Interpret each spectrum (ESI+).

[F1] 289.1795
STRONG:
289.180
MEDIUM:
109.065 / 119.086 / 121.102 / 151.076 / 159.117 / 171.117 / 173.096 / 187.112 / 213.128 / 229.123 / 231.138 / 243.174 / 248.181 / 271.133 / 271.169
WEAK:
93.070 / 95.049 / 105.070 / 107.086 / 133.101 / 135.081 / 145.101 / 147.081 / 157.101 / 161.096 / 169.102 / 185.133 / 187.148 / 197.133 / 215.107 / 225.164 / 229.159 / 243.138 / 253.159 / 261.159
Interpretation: Small ions: 171.117 C13H15+, 169.102 C13H13+, 159.117 C12H15+, 157.101 C12H13+, 151.076 C9H11O2+, 135.081 C9H11O+, 121.102 C9H13+, 119.086 C9H11+, 109.065 C7H9O+, 107.086 C8H11+, 105.070 C8H9+, 95.049 C6H7O+, 93.070 C7H9+. Retention 506 s.

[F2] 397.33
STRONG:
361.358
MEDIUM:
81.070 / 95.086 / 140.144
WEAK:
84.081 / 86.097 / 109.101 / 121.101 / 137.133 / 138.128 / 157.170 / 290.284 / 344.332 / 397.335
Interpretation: Small ions: 157.170 C9H21N2+, 140.144 C9H18N+, 137.133 C10H17+, 95.086 C7H11+, 81.070 C6H9+. Retention 509 s.

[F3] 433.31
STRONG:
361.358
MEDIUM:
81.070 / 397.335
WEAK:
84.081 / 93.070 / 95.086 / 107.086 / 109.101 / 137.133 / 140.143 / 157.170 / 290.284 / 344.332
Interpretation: Small ions: 157.170 C9H21N2+, 140.143 C9H18N+, 95.086 C7H11+, 81.070 C6H9+. Retention 509 s.

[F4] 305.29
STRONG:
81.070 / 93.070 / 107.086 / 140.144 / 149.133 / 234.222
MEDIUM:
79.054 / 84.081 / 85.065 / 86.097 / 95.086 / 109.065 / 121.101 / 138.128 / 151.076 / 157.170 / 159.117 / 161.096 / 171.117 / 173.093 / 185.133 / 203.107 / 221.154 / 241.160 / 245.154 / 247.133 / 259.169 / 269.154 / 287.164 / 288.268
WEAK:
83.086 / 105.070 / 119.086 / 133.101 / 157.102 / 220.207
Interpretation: Small ions: 157.170 C9H21N2+, 105.070 C8H9+, 95.086 C7H11+, 93.070 C7H9+, 86.097 C5H12N+, 85.065 C5H9O+, 84.081 C5H10N+, 83.086 C6H11+, 81.070 C6H9+, 79.054 C6H7+. Retention 511 s.

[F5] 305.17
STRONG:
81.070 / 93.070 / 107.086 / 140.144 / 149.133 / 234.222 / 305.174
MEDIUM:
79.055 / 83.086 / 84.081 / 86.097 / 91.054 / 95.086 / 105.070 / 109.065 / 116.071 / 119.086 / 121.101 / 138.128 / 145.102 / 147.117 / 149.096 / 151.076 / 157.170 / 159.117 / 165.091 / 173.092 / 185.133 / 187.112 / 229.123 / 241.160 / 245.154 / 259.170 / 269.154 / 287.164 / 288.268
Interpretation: Small ions: 173.092 C7H13N2O3+, 159.117 C12H15+, 157.170 C9H21N2+, 149.133 C11H17+, 149.096 C10H13O+, 140.144 C9H18N+, 138.128 C9H16N+, 121.101 C9H13+, 119.086 C9H11+, 116.071 C5H10NO2+, 109.065 C7H9O+, 107.086 C8H11+, 105.070 C8H9+, 95.086 C7H11+, 93.070 C7H9+, 91.054 C7H7+, 86.097 C5H12N+, 84.081 C5H10N+, 83.086 C6H11+, 81.070 C6H9+, 79.055 C6H7+. Retention 514 s.

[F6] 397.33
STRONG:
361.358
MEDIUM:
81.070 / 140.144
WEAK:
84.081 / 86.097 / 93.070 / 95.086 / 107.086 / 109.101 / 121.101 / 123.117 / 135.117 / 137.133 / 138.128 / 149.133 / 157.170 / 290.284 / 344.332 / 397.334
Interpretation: Small ions: 157.170 C9H21N2+, 140.144 C9H18N+, 137.133 C10H17+, 95.086 C7H11+, 81.070 C6H9+. Retention 515 s.

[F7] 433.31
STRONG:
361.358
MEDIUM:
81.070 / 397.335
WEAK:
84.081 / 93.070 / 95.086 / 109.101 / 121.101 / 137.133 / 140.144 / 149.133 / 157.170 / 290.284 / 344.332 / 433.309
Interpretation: Small ions: 157.170 C9H21N2+, 140.144 C9H18N+, 95.086 C7H11+, 81.070 C6H9+. Retention 515 s.

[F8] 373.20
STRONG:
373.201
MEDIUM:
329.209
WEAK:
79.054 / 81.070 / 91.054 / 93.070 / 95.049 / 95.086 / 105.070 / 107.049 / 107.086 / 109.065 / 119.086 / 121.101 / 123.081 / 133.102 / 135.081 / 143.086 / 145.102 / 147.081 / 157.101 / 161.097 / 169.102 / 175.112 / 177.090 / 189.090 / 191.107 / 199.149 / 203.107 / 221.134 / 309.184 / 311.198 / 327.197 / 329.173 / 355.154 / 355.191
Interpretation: Small ions: 169.102 C13H13+, 157.101 C12H13+, 143.086 C11H11+, 135.081 C9H11O+, 123.081 C8H11O+, 121.101 C9H13+, 119.086 C9H11+, 109.065 C7H9O+, 107.086 C8H11+, 107.049 C7H7O+, 105.070 C8H9+, 95.086 C7H11+, 95.049 C6H7O+, 93.070 C7H9+, 91.054 C7H7+, 81.070 C6H9+, 79.054 C6H7+. Retention 517 s.

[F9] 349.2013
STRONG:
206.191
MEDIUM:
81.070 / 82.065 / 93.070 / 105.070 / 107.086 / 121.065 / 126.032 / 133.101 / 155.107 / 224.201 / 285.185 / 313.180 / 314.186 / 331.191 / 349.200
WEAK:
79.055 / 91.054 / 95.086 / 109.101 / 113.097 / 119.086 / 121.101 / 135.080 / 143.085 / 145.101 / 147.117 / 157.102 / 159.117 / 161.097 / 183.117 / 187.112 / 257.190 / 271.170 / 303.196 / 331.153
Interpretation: Small ions: 159.117 C12H15+, 157.102 C12H13+, 155.107 C9H15O2+, 147.117 C11H15+, 143.085 C11H11+, 135.080 C9H11O+, 121.101 C9H13+, 121.065 C8H9O+, 119.086 C9H11+, 113.097 C7H13O+, 109.101 C8H13+, 107.086 C8H11+, 105.070 C8H9+, 95.086 C7H11+, 93.070 C7H9+, 91.054 C7H7+, 82.065 C5H8N+, 81.070 C6H9+, 79.055 C6H7+. Retention 519 s.

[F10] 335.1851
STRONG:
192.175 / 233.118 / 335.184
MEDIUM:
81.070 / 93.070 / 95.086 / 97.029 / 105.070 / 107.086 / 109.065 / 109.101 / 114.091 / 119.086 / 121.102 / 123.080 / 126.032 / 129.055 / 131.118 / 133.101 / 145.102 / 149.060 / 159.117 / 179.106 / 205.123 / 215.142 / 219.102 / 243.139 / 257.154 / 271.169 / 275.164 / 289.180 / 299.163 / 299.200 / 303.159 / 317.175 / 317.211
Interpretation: Small ions: 159.117 C12H15+, 131.118 C6H15N2O+, 129.055 C6H9O3+, 123.080 C8H11O+, 121.102 C9H13+, 119.086 C9H11+, 114.091 C6H12NO+, 109.101 C8H13+, 109.065 C7H9O+, 107.086 C8H11+, 105.070 C8H9+, 97.029 C5H5O2+, 95.086 C7H11+, 93.070 C7H9+, 81.070 C6H9+. Retention 520 s.

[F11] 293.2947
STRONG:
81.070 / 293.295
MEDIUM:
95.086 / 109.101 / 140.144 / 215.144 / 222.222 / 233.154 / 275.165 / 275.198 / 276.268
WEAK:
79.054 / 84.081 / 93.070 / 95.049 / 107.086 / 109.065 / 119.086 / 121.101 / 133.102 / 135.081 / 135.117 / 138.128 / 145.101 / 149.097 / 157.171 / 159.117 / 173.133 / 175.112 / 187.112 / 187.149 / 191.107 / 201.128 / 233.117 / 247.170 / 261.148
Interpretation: Small ions: 157.171 C9H21N2+, 140.144 C9H18N+, 138.128 C9H16N+, 135.117 C10H15+, 121.101 C9H13+, 109.101 C8H13+, 107.086 C8H11+, 95.086 C7H11+, 93.070 C7H9+, 84.081 C5H10N+, 81.070 C6H9+, 79.054 C6H7+. Retention 522 s.

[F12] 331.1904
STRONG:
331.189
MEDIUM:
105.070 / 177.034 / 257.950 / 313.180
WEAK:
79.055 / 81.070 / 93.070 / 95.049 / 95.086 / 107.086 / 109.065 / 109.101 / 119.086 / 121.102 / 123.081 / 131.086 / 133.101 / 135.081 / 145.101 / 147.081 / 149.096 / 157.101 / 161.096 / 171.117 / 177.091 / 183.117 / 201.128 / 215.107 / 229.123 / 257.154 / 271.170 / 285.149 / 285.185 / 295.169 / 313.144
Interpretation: Small ions: 171.117 C13H15+, 157.101 C12H13+, 149.096 C10H13O+, 135.081 C9H11O+, 131.086 C10H11+, 123.081 C8H11O+, 121.102 C9H13+, 119.086 C9H11+, 109.101 C8H13+, 109.065 C7H9O+, 107.086 C8H11+, 105.070 C8H9+, 95.086 C7H11+, 95.049 C6H7O+, 93.070 C7H9+, 81.070 C6H9+, 79.055 C6H7+. Retention 523 s.

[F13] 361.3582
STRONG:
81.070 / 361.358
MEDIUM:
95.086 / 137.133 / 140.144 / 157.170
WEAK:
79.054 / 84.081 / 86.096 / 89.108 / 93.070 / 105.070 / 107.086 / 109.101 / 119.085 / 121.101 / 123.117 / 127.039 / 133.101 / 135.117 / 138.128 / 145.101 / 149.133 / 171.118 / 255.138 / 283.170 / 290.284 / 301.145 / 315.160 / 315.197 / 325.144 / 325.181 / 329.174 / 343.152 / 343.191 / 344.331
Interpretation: Small ions: 157.170 C9H21N2+, 149.133 C11H17+, 140.144 C9H18N+, 138.128 C9H16N+, 137.133 C10H17+, 135.117 C10H15+, 127.039 C6H7O3+, 123.117 C9H15+, 121.101 C9H13+, 109.101 C8H13+, 107.086 C8H11+, 105.070 C8H9+, 95.086 C7H11+, 93.070 C7H9+, 86.096 C5H12N+, 84.081 C5H10N+, 81.070 C6H9+, 79.054 C6H7+. Retention 525 s.

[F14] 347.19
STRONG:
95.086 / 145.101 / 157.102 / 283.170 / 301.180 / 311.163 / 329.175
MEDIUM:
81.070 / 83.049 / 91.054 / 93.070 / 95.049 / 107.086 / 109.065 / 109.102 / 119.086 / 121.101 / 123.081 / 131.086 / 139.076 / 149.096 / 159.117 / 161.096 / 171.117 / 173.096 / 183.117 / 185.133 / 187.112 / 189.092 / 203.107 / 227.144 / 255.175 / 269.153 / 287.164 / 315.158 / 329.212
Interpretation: Probably not a sample metabolite as such: calcium adduct ion, CaC16H34NO2Cl+. Retention 528 s.

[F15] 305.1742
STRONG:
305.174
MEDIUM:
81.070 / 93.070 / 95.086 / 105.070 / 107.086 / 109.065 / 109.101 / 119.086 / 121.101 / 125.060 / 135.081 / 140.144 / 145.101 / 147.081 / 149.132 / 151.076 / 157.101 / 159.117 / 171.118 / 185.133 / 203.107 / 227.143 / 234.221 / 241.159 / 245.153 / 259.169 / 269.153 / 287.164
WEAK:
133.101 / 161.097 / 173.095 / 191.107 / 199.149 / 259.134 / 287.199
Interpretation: Small ions: 159.117 C12H15+, 157.101 C12H13+, 149.132 C11H17+, 140.144 C9H18N+, 135.081 C9H11O+, 125.060 C7H9O2+, 121.101 C9H13+, 119.086 C9H11+, 109.101 C8H13+, 109.065 C7H9O+, 107.086 C8H11+, 105.070 C8H9+, 95.086 C7H11+, 93.070 C7H9+, 81.070 C6H9+. Retention 528 s.

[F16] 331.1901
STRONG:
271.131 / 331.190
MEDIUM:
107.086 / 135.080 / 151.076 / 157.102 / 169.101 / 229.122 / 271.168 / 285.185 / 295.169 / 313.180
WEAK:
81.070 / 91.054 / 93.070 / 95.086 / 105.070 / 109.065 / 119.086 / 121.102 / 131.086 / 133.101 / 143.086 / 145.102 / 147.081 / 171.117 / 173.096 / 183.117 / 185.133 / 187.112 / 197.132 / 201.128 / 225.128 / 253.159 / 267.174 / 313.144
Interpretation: Small ions: 171.117 C13H15+, 169.101 C13H13+, 157.102 C12H13+, 151.076 C9H11O2+, 143.086 C11H11+, 135.080 C9H11O+, 131.086 C10H11+, 121.102 C9H13+, 119.086 C9H11+, 109.065 C7H9O+, 107.086 C8H11+, 105.070 C8H9+, 95.086 C7H11+, 93.070 C7H9+, 91.054 C7H7+, 81.070 C6H9+. Retention 529 s.

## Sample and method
Source given for the study: environmental samples
Mass spectrometer: Q Exactive
Run details: latitude and longitude as deposited: 34.85 N, 121.44 W; method: C18 reverse phase, positive ESI, Q Exactive; material: seawater dissolved organic matter; extract: PPL solid-phase extraction, methanol elution
Project: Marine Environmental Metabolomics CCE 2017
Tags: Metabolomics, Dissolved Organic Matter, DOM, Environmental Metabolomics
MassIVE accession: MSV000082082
